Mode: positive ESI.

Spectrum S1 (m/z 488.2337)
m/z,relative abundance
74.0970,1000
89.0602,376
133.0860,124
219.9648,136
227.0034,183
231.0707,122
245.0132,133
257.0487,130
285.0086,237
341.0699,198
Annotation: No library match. No formula scored well. Fragments with one fitting formula: 133.0860 C6H13O3+, 89.0602 C4H9O2+, 74.0970 C4H12N+. Commonly read as 89.0602 (polyethylene glycol unit), though other structures fit. Observed at 4.4 min.

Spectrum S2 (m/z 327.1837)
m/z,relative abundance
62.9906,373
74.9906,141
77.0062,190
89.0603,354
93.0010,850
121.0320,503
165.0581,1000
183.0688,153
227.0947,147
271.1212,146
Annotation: Best ion formula, uncertain: C14H31O6S+. Observed at 4.4 min.
Peak assignments: m/z 62.9906 CH3OS+; m/z 74.9906 C2H3OS+; m/z 77.0062 C2H5OS+; m/z 89.0603 C4H9O2+; m/z 93.0010 C2H5O2S+; m/z 121.0320 C4H9O2S+; m/z 165.0581 C6H13O3S+; m/z 183.0688 C6H15O4S+; m/z 227.0947 C8H19O5S+; m/z 271.1212 C10H23O6S+

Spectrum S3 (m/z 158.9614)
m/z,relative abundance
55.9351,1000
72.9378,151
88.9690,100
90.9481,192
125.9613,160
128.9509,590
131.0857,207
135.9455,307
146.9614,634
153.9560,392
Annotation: Reads as inorganic or metal-containing ion. Observed at 4.4 min.

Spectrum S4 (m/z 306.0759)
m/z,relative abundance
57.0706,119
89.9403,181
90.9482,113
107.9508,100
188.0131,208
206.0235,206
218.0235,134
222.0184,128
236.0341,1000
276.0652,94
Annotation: Reads as iron adduct ion (FeC11H22O6+). Observed at 4.4 min.

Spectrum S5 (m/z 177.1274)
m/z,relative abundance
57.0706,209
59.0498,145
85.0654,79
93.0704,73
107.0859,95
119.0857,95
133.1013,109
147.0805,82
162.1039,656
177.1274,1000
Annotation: Ion C12H17O+, likely [M+H]+ of C12H16O; structure open. Observed at 4.4 min.
Ranked candidates for C12H16O [M+H]+: 0.05 3-methyl-3-(4-methylphenyl)butan-2-one, CC(=O)C(C)(C)c1ccc(C)cc1; 0.05 2,2-dimethyl-1-(4-methylphenyl)propan-1-one, Cc1ccc(C(=O)C(C)(C)C)cc1; 0.90 something else
Peak assignments: m/z 57.0706 C4H9+; m/z 59.0498 C3H7O+; m/z 85.0654 C5H9O+; m/z 93.0704 C7H9+; m/z 107.0859 C8H11+; m/z 119.0857 C9H11+; m/z 133.1013 C10H13+; m/z 147.0805 C10H11O+; m/z 162.1039 C11H14O+•; m/z 177.1274 C12H17O+ precursor

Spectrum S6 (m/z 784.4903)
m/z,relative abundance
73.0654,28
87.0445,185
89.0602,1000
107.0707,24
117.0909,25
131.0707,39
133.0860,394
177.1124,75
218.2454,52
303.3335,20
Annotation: [M+NH4]+ of C34H70O18, probably HO-PEG17-OH, OCCOCCOCCOCCOCCOCCOCCOCCOCCOCCOCCOCCOCCOCCOCCOCCOCCO. Observed at 4.5 min.
Ranked candidates for C34H70O18 [M+NH4]+: 0.87 HO-PEG17-OH, OCCOCCOCCOCCOCCOCCOCCOCCOCCOCCOCCOCCOCCOCCOCCOCCOCCO; 0.13 something else
Peak assignments: m/z 87.0445 C4H7O2+; m/z 89.0602 C4H9O2+; m/z 133.0860 C6H13O3+; m/z 177.1124 C8H17O4+

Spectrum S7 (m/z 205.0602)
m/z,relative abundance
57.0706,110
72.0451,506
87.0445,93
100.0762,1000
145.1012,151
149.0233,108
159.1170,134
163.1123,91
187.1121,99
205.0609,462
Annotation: Ion formula C6H15NaO4P+; adduct and structure open. Another ion of the same compound would help confirm this. Some main peaks are unassigned, so the spectrum may be mixed. Observed at 4.5 min.

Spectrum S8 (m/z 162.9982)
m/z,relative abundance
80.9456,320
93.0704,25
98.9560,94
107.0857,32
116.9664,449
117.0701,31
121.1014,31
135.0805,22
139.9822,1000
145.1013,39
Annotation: Reads as inorganic or metal-containing ion. Observed at 4.5 min.

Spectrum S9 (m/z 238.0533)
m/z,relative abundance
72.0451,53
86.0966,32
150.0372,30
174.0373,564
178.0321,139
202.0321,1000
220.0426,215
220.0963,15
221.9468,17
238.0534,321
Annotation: Ion C11H12NO3S+, likely [M+H]+ of C11H11NO3S; structure open. Observed at 4.5 min.
Ranked candidates for C11H11NO3S [M+H]+: 0.17 O=C(O)CC(O)Cc1nc2ccccc2s1 (in silico); 0.83 something else
Peak assignments: m/z 72.0451 C3H6NO+; m/z 174.0373 C10H8NS+; m/z 178.0321 C9H8NOS+; m/z 202.0321 C11H8NOS+; m/z 220.0426 C11H10NO2S+; m/z 238.0534 C11H12NO3S+ precursor

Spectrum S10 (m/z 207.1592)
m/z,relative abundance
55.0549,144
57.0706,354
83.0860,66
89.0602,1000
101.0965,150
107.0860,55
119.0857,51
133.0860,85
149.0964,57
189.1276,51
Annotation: [M+H]+ of C10H22O4; best candidate, uncertain: Triethylene glycol monobutyl ether, CCCCOCCOCCOCCO. Observed at 4.5 min.
Ranked candidates for C10H22O4 [M+H]+: 0.58 Triethylene glycol monobutyl ether, CCCCOCCOCCOCCO; 0.42 something else
Peak assignments: m/z 55.0549 C4H7+; m/z 57.0706 C4H9+; m/z 83.0860 C6H11+; m/z 89.0602 C4H9O2+; m/z 101.0965 C6H13O+; m/z 107.0860 C8H11+; m/z 119.0857 C9H11+; m/z 133.0860 C6H13O3+

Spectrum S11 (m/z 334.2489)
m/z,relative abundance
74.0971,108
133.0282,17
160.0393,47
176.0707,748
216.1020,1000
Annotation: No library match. Tentative formulas, best first: C19H32N3O2+ (score 0.23, explains 56%). Fragments with one fitting formula: 74.0971 C4H12N+. Observed at 4.5 min.

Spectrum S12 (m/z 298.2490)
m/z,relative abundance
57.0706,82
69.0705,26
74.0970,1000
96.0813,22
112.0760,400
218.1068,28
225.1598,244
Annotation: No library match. Tentative formulas, best first: C16H32N3O2+ (score 0.80, explains 84%). If right, neutral C16H31N3O2, [M+H]+. Assuming C16H32N3O2+: assigned ions: 225.1598 C12H21N2O2+, 112.0760 C6H10NO+, 74.0970 C4H12N+, 57.0706 C4H9+. Observed at 4.5 min.

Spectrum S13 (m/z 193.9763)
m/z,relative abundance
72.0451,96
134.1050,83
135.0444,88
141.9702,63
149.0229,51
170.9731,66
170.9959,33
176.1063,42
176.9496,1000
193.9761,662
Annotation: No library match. No formula scored well. Neutral losses: NH3 to 176.9496. Observed at 4.5 min.

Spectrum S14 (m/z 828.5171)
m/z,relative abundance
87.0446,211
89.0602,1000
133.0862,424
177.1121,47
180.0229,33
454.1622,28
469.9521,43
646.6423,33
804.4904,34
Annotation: [M+NH4]+ of C36H74O19; best candidate, uncertain: OCCOCCOCCOCCOCCOCCOCCOCCOCCOCCOCCOCCOCCOCCOCCOCCOCCOCCO. Likely class: Organooxygen compounds. Observed at 4.6 min.
Ranked candidates for C36H74O19 [M+NH4]+: 0.69 OCCOCCOCCOCCOCCOCCOCCOCCOCCOCCOCCOCCOCCOCCOCCOCCOCCOCCO; 0.31 something else
Peak assignments: m/z 87.0446 C4H7O2+; m/z 89.0602 C4H9O2+; m/z 133.0862 C6H13O3+; m/z 177.1121 C8H17O4+

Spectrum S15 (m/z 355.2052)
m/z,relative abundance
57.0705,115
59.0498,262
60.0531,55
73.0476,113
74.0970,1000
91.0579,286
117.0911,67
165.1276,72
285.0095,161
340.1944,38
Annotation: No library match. Tentative formulas, best first: C18H31N2O3S+ (score 0.78, explains 66%). If right, neutral C18H30N2O3S, [M+H]+. Assuming C18H31N2O3S+: fragments: 165.1276 C11H17O+, 117.0911 C6H13O2+, 91.0579 C4H11S+, 74.0970 C4H12N+, 59.0498 C3H7O+, 57.0705 C4H9+. Observed at 4.6 min.

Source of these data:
Instrument: Q Exactive HF
Study design: Exo-metabolomics of culture supernatant from iron oxidizing bacteria, compared with medium blanks. Supernatants were solid phase extracted and analysed by untargeted LC-MS/MS.
Preparation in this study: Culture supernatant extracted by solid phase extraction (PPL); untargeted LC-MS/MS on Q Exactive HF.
Run details: extract: solid phase extraction (PPL); material: culture supernatant
Dataset: Iron Oxidizing Bacteria Exo-Metabolomics
Repository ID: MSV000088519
